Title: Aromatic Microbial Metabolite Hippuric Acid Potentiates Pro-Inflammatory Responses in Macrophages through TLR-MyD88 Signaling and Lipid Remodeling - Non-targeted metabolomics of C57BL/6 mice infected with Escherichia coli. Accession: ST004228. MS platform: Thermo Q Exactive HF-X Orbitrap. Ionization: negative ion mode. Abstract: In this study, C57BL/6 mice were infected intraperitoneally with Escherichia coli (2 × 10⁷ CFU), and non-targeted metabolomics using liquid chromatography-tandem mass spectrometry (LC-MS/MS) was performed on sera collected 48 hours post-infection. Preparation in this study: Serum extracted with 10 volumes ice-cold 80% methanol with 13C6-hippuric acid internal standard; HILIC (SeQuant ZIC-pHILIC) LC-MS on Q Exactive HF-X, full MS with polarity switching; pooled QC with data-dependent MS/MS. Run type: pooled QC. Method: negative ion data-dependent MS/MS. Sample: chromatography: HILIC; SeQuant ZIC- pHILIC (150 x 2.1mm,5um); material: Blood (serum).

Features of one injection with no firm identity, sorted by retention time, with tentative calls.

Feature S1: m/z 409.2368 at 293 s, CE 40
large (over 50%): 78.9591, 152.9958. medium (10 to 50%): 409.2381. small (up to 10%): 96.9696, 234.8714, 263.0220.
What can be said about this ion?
Likely the lipid LPA 16:0 (C19H39O7P, [M-H]-). (p = 0.84).
Peaks: 78.9591 O3P- | 152.9958 C3H6O5P- | 409.2381 C19H38O7P- precursor

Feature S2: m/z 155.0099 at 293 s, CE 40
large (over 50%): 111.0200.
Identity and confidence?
Tentatively Orotic acid, O=C(O)c1cc(O)nc(O)n1 (C5H4N2O4, [M-H]-). Likely class: Diazines. (p = 0.56).
Peaks: 111.0200 C4H3N2O2- (loss of CO2)
Structure candidates for C5H4N2O4 [M-H]-, most likely first: 0.56 Orotic acid, O=C(O)c1cc(O)nc(O)n1 | 0.44 other

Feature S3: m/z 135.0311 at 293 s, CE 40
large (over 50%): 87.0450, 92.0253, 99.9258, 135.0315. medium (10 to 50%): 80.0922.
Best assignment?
Tentative composition C5H3N4O-. The spectrum may be mixed.

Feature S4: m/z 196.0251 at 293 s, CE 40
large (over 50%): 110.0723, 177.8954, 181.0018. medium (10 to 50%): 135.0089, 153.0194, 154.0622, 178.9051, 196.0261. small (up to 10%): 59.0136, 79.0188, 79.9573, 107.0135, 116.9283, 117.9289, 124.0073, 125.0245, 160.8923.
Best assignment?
Composition C8H6NO5-; not identified further. The spectrum may be mixed.

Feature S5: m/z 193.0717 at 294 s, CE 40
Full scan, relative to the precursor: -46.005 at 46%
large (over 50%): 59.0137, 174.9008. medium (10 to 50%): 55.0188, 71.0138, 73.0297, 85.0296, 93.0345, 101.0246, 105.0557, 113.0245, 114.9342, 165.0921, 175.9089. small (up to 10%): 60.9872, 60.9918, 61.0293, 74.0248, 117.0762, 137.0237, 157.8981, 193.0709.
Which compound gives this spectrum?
Composition C7H13O6-; not identified further. Likely class: Organooxygen compounds. (p = 1.00).
Peaks: 55.0188 C3H3O- | 59.0137 C2H3O2- | 61.0293 C2H5O2- | 71.0138 C3H3O2- | 73.0297 C3H5O2- | 85.0296 C4H5O2- | 93.0345 C6H5O- | 101.0246 C4H5O3- (loss of C3H8O3) | 105.0557 C4H9O3- (loss of C3H4O3) | 113.0245 C5H5O3- (loss of C2H8O3) | 193.0709 C7H13O6- precursor

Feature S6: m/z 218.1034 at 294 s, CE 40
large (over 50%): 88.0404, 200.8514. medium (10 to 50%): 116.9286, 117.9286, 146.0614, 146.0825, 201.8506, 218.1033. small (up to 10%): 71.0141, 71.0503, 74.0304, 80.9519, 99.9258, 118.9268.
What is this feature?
Tentatively pantothenic acid, CC(C)(CO)C(O)C(=O)NCCC(=O)O (C9H17NO5, [M-H]-). Some main peaks are unassigned, so the spectrum may be mixed. The spectrum may be mixed.

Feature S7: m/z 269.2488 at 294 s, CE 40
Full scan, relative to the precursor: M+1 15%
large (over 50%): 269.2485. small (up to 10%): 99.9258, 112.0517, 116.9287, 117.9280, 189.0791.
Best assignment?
Tentative composition C17H33O2-.

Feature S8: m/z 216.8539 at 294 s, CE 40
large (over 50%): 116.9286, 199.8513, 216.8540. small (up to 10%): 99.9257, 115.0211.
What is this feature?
Likely inorganic or metal-containing ion. (p = 0.80)

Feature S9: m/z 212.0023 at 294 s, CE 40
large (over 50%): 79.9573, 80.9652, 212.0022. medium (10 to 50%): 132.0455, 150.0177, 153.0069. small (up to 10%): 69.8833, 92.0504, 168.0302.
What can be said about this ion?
Likely Indoxyl sulfate, O=S(=O)(O)Oc1c[nH]c2ccccc12 (C8H7NO4S, [M-H]-). Likely class: Organic sulfuric acids and derivatives. (p = 0.73).
Peaks: 80.9652 HO3S- | 92.0504 C6H6N- | 132.0455 C8H6NO- (*Oc1c[nH]c2ccccc12) | 168.0302 C7H6NO4- (loss of CS) | 212.0022 C8H6NO4S- precursor
Structure candidates for C8H7NO4S [M-H]-, most likely first: 0.73 Indoxyl sulfate, O=S(=O)(O)Oc1c[nH]c2ccccc12 | 0.03 3-hydroxyindole-1-sulfonic acid, O=S(=O)(O)n1cc(O)c2ccccc21 | 0.24 other

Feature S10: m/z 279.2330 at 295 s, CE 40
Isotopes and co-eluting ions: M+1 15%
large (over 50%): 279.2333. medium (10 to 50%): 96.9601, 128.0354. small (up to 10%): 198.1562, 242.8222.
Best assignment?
Tentative composition C18H31O2-.

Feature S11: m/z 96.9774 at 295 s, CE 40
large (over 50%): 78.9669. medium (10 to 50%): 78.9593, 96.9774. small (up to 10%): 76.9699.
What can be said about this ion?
Likely inorganic or metal-containing ion. (p = 0.80) The spectrum may be mixed.

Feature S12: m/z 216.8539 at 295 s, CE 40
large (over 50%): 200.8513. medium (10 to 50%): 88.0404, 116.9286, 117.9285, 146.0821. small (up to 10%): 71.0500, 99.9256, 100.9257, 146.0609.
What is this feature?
Likely inorganic or metal-containing ion. (p = 0.80)

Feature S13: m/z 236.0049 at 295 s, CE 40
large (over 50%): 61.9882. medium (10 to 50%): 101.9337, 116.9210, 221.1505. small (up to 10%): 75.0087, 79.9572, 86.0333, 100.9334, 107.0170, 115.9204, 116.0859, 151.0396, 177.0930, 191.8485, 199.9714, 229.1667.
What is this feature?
Likely inorganic or metal-containing ion. A better scan would help confirm this. (p = 0.78)

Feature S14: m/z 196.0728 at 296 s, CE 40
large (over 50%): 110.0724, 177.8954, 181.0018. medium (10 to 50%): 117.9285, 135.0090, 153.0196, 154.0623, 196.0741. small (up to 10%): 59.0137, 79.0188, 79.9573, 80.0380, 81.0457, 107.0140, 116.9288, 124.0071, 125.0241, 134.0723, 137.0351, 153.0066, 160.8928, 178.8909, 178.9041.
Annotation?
Composition C8H10N3O3-; not identified further. The spectrum may be mixed.

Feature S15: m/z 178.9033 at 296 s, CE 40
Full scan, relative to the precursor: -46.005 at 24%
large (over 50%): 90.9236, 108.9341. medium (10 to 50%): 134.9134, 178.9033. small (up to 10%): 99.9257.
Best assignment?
Likely inorganic or metal-containing ion. (p = 0.80)
